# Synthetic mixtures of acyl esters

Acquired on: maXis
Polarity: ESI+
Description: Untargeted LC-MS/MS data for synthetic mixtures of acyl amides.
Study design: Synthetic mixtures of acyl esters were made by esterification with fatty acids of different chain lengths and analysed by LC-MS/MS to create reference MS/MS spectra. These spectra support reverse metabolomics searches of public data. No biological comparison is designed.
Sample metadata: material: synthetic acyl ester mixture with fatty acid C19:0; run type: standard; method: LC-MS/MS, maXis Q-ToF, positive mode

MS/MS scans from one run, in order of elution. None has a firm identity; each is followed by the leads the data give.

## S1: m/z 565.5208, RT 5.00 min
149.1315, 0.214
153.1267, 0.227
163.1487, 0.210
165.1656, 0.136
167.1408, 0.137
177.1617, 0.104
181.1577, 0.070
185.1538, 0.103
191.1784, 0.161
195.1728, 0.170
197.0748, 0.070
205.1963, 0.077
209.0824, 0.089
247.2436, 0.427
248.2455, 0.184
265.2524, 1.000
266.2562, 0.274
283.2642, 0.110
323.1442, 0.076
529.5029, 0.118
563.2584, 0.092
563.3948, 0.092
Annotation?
Best ion formula, uncertain: C36H69O4+. The call may need more than this one scan.
Fragment ions: 149.1315 = C11H17+; 153.1267 = C10H17O+; 163.1487 = C12H19+; 181.1577 = C12H21O+; 185.1538 = C11H21O2+; 191.1784 = C14H23+; 265.2524 = C18H33O+

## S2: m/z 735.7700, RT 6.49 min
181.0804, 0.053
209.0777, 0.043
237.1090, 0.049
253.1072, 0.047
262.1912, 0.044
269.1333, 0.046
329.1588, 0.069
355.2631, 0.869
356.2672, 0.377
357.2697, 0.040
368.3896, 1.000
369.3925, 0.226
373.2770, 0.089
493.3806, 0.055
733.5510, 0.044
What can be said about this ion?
Best ion formula, uncertain: C48H99N2O2+. Another ion of the same compound would help confirm this.

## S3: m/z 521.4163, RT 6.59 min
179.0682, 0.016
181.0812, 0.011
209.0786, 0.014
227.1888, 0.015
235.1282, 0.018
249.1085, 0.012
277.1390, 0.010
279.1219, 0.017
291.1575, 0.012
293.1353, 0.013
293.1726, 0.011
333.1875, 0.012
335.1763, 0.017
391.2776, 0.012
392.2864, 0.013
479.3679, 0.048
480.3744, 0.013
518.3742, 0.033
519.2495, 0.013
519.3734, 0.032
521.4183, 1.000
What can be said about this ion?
Best ion formula, uncertain: C30H58NaO5+. Another ion of the same compound would help confirm this.
